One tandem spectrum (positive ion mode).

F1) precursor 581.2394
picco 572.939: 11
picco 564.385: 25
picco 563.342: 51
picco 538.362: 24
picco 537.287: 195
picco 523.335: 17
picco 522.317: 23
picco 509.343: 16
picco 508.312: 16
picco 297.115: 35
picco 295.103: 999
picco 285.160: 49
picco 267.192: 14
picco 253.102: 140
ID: Best ion formula, uncertain: C33H33N4O6+. Likely class: Tetrapyrroles and derivatives. A better scan would help confirm this. (p = 0.73). It comes off at 2.4 min.
Annotated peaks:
- 253.102 = C20H13+
- 285.160 = C17H21N2O2+
- 295.103 = C12H15N4O5+

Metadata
Organism or sample type: Homo sapiens
Mass spectrometer: LTQ Velos ETD
Study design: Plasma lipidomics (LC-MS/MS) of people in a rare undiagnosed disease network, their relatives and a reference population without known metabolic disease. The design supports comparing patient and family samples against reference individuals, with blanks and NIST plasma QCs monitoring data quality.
Run details: method: LC-MS/MS lipidomics positive mode; clinical group: undiagnosed disease network participant (proband or relative); material: blood plasma
Study: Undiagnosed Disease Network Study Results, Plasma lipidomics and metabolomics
